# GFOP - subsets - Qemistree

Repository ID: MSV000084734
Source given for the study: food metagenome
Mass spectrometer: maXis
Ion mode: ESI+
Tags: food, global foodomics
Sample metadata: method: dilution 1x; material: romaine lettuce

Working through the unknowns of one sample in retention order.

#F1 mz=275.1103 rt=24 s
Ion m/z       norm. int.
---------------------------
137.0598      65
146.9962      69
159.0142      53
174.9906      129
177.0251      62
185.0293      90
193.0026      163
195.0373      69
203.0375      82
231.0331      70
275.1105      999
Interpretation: Ion formula C10H20NaO7+; adduct and structure open. This ion alone may not settle the call.

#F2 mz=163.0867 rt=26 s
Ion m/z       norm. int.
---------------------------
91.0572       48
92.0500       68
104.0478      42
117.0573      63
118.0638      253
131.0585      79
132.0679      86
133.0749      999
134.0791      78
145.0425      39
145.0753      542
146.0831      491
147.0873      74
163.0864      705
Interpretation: Best ion formula, uncertain: C9H11N2O+. May be an in-source fragment.

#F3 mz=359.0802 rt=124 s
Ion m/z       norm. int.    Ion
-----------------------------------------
119.0882      106
129.0673      99
131.0857      443           C10H11+
141.0679      129
142.0792      186
143.0842      133
144.0529      127
145.0647      211           C10H9O+
145.0971      100
154.0761      139
155.0871      155
157.0671      95
157.1019      204           C12H13+
158.0701      185
159.0802      999           C11H11O+
159.1166      101           C12H15+
160.0834      140
167.0854      143           C13H11+
169.0700      168           C5H13O6+
169.1010      275           C13H13+
170.0702      122
183.0785      106
185.0978      162
187.0762      223           C12H11O2+
187.1113      439           C13H15O+
197.0955      244           C14H13O+
213.0921      97            C14H13O2+
215.1072      474           C14H15O2+
Interpretation: Best ion formula, uncertain: C15H19O8S+. (p = 0.69)

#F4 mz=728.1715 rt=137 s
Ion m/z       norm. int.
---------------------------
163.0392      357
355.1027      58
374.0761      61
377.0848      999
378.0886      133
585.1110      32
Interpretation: Formula candidates: C34H31N3NaO14+, score 0.65. Top candidate: [M+Na]+ of C34H31N3O14. Assuming C34H31N3NaO14+: fragment formulas: 377.0848 C16H18NaO9+, 355.1027 C16H19O9+, 163.0392 C9H7O3+.

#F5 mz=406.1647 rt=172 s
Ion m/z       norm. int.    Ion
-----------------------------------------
83.0864       76            C6H11+
116.0174      239           C4H6NOS+
117.0169      37
129.0672      45
142.0308      38
144.0115      211           C5H6NO2S+
157.0700      51
159.0840      328           C8H15OS+
162.0218      999           C5H8NO3S+
205.0887      45
259.1130      95
262.1108      320           C11H20NO4S+
331.1340      41
333.1477      101           C14H25N2O5S+ (C2H3NO2 lost)
Interpretation: Best ion formula, uncertain: C16H28N3O7S+. Class: Carboxylic acids and derivatives. (p = 0.76).
Candidates for C16H27N3O7S [M+H]+, with the chance of each: CCCC(CC=O)SCC(NC(=O)CCC(N)C(=O)O)C(=O)NCC(=O)O: 0.10; CCC(CC(C)=O)SCC(NC(=O)CCC(N)C(=O)O)C(=O)NCC(=O)O: 0.10; CCC(=O)CC(C)SCC(NC(=O)CCC(N)C(=O)O)C(=O)NCC(=O)O: 0.08; something else: 0.72

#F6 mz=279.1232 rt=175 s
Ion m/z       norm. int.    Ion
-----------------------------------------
91.0541       124           C7H7+
105.0673      124
117.0716      118
121.0645      123           C8H9O+
128.0615      117           C10H8+•
129.0709      176           C10H9+
131.0849      653           C10H11+
141.0705      201           C11H9+
143.0833      152
144.0565      345           C10H8O+•
145.0650      407           C10H9O+
145.1033      110
154.0748      137
157.1020      106           C12H13+
158.0716      128
159.0805      999           C11H11O+
159.1152      259
160.0880      136           C11H12O+•
169.0744      242
169.1013      220           C13H13+
172.0899      145
173.0591      210           C11H9O2+
174.0682      106           C11H10O2+•
179.0818      104
187.0737      246
187.1128      403           C13H15O+ (C2H4O4 lost)
197.0985      237
215.1061      286           C14H15O2+ (CH2O2 + H2O lost)
Interpretation: Tentatively 11-B,13-Dihydro-lactucin, CC1=C2C(=O)C=C(CO)C2C2OC(=O)C(C)C2C(O)C1 (C15H18O5, [M+H]+). Class: Lactones. (p = 0.51).
Candidates for C15H18O5 [M+H]+, with the chance of each: 11-B,13-Dihydro-lactucin, CC1=C2C(=O)C=C(CO)C2C2OC(=O)C(C)C2C(O)C1: 0.51; CC1=CC(=O)C2=C(CO)CC(O)C3C(C)C(=O)OC3C12: 0.04; something else: 0.45

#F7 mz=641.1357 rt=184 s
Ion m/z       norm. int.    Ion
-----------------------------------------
163.0381      70
302.9931      46
303.0493      999           C15H11O7+
304.0564      221
337.1077      71            C20H17O5+
365.1393      71            C22H21O5+
477.1733      47
479.0815      270           C21H19O13+
639.2241      117
Interpretation: Tentatively Quercetin 3-glucuronide-7-glucoside, O=C(O)C1OC(Oc2c(-c3ccc(O)c(O)c3)oc3cc(OC4OC(CO)C(O)C(O)C4O)cc(O)c3c2=O)C(O)C(O)C1O or a related isomer (C27H28O18, [M+H]+). Class: Flavonoids. (p = 0.52)

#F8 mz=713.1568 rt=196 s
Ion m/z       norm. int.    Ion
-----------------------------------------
127.0386      38
159.0297      47            C6H7O5+
303.0502      999           C15H11O7+
304.0557      178
465.1035      142           C21H21O12+
466.1065      42
Interpretation: Tentatively O=C(O)CC(=O)OCC1OC(Oc2c(-c3ccc(OC4OC(CO)C(O)C(O)C4O)c(O)c3)oc3cc(O)cc(O)c3c2=O)C(O)C(O)C1O or a related isomer (C30H32O20, [M+H]+). Class: Flavonoids. (p = 0.53).
Candidates for C30H32O20 [M+H]+, with the chance of each: O=C(O)CC(=O)OCC1OC(Oc2c(-c3ccc(OC4OC(CO)C(O)C(O)C4O)c(O)c3)oc3cc(O)cc(O)c3c2=O)C(O)C(O)C1O: 0.13; something else: 0.87

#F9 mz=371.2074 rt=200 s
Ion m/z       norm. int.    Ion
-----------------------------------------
85.0295       59
91.0529       74
93.0712       118
105.0698      123           C8H9+
107.0860      181           C8H11+
109.0638      175
109.1013      144           C8H13+
119.0865      70            C9H11+
121.1015      71            C9H13+
123.0784      78
123.1183      144
127.0355      129
131.0850      245           C10H11+
133.1012      999           C10H13+
134.1024      93
135.0805      181           C9H11O+
135.1171      196           C10H15+
145.1005      146           C11H13+
147.1161      141           C11H15+
149.0984      56
149.1313      217
151.1105      90
167.1431      81            C11H19O+
173.1325      425           C13H17+
191.1423      471           C13H19O+
209.1566      119
329.1527      180
369.1570      68
Interpretation: C19H31O7+; most likely C19H30O7 as [M+H]+. No structure assigned. Class: Prenol lipids. (p = 0.81)

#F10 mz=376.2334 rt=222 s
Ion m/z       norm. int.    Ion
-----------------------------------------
81.0694       39
83.0846       67            C6H11+
85.0282       52            C4H5O2+
95.0862       130           C7H11+
97.0284       63            C5H5O2+
97.0647       41            C6H9O+
97.1018       41            C7H13+
105.0705      38
119.0860      84            C9H11+
127.0390      48            C6H7O3+
133.0989      47
135.1159      72
137.1336      103
161.1335      248           C12H17+
179.1431      105           C12H19O+
196.1706      145           C12H22NO+
214.1807      999           C12H24NO2+
215.1833      59
Interpretation: C18H34NO7+; most likely C18H33NO7 as [M+H]+. No structure assigned. (p = 0.78)

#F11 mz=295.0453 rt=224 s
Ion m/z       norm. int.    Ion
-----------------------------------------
117.0335      80            C8H5O+
135.0445      256           C8H7O2+
145.0292      180           C9H5O2+
163.0392      999           C9H7O3+
164.0422      84
273.0298      51
Interpretation: Ion formula C13H11O8+; adduct and structure open. Class: Cinnamic acids and derivatives. (p = 1.00).
Candidates, with the chance of each: caftaric acid, O=C(C=Cc1ccc(O)c(O)c1)OC(C(=O)O)C(O)C(=O)O as [M+H-H2O]+: 0.30; O=C(O)C=C(OC(=O)C=Cc1ccc(O)c(O)c1)C(=O)O as [M+H]+ (in silico): 0.08; something else: 0.62

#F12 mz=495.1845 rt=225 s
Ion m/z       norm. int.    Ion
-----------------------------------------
135.0442      68            C8H7O2+
145.0276      45            C9H5O2+
163.0398      999           C9H7O3+
164.0422      131
173.0067      113           C4H6NaO6+
185.0223      231
186.0251      37
218.9982      35
237.0085      32
247.1322      42            C15H19O3+
255.0166      32
267.1122      130
271.0435      35
285.1228      93
289.0536      47            C9H14NaO9+
303.1289      47            C10H23O10+
335.0378      108           C13H12NaO9+
409.1866      36
451.1927      97            C21H32NaO9+ (CO2 lost)
452.1946      42
453.2076      127
454.2099      31
493.2283      144
495.1838      133           precursor
Interpretation: C22H32NaO11+; most likely C22H32O11 as [M+Na]+. No structure assigned. This scan alone may not settle the call. (p = 0.88)

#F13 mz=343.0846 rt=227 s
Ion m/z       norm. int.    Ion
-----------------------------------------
119.0858      105           C9H11+
131.0838      112
143.0864      196           C11H11+
147.0813      357           C10H11O+
154.0780      107           C12H10+•
159.0829      125           C8H15OS+
161.0979      204
161.1312      121
163.0750      122           C10H11O2+
169.1025      201
171.0802      430           C12H11O+
171.1165      251           C13H15+
172.0875      290           C12H12O+•
173.0966      143           C12H13O+
175.1116      113           C12H15O+
182.0716      189
184.0876      133           C13H12O+•
187.1105      192
189.0930      149
189.1269      261           C13H17O+
197.0967      352           C14H13O+
199.1134      659
215.1084      180
217.1229      442           C14H17O2+
243.1012      173           C15H15O3+ (H4O4S lost)
245.1168      999           C15H17O3+ (H2O4S lost)
263.1281      199           C15H19O4+ (SO3 lost)
343.0889      116           precursor
Interpretation: Best ion formula, uncertain: C15H19O7S+. (p = 0.58)

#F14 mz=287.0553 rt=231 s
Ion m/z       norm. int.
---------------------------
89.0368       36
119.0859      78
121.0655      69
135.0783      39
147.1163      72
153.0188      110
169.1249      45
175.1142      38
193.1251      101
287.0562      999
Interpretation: Ion formula C15H11O6+; adduct and structure open. May be an in-source fragment.

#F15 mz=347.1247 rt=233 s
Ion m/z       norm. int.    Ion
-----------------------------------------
122.0585      59
178.0478      58
187.0497      85            C10H7N2O2+
200.0979      58
213.1067      73
227.0834      114
229.0963      61
231.0753      118
238.0848      76
241.0987      97
255.0770      294           C14H11N2O3+ (C3H8O3 lost)
255.1120      168           C15H15N2O2+ (C2H4O4 lost)
256.0812      89
257.0958      71
265.1002      71
267.0755      70
269.0919      231           C15H13N2O3+ (C2H6O3 lost)
273.0876      108           C14H13N2O4+ (C3H6O2 lost)
283.1080      482           C16H15N2O3+ (CH2O2 + H2O lost)
284.1119      112
293.0944      110
301.1156      122
311.1032      695           C17H15N2O4+ (2 H2O lost)
312.1054      145
321.1164      60
329.1140      999           C17H17N2O5+ (H2O lost)
330.1217      127           C17H18N2O5+•
347.1234      265           precursor
Interpretation: C17H19N2O6+; most likely C17H18N2O6 as [M+H]+. No structure assigned. (p = 0.86).
Candidates for C17H18N2O6 [M+H]+, with the chance of each: O=Cc1cc(CCC(=O)O)c(Cc2[nH]c(C=O)cc2CCC(=O)O)[nH]1: 0.20; something else: 0.80

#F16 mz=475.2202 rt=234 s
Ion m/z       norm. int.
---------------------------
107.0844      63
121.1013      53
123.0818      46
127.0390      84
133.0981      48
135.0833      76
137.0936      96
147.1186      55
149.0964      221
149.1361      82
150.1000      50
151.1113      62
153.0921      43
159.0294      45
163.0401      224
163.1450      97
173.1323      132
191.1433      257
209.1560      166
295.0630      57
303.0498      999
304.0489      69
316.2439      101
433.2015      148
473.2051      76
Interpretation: Best ion formula, uncertain: C22H35O11+. This scan alone may not settle the call. Some main peaks are unassigned, so the spectrum may be mixed.

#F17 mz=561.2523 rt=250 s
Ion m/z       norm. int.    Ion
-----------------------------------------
399.1998      999           C18H32NaO8+
400.2032      197
401.2042      34
415.1654      36
561.2508      285           precursor
Interpretation: C24H42NaO13+; most likely C24H42O13 as [M+Na]+. No structure assigned. (p = 0.83)

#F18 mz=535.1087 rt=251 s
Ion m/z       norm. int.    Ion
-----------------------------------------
121.1024      34
127.0374      60
133.1035      33
135.1147      30
137.1333      33
145.0505      97            C6H9O4+
161.1313      125
163.0376      47
179.1457      155
197.1554      42
287.0559      999           C15H11O6+
288.0599      160
289.0606      32
415.1638      31
Interpretation: C24H23O14+; most likely C24H22O14 as [M+H]+. No structure assigned. This scan alone may not settle the call. (p = 0.91)

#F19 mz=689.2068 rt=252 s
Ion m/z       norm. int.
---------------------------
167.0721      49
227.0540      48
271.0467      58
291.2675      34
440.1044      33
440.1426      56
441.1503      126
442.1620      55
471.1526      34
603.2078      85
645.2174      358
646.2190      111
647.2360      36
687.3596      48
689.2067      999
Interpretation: C31H38NaO16+; most likely C31H38O16 as [M+Na]+. No structure assigned.
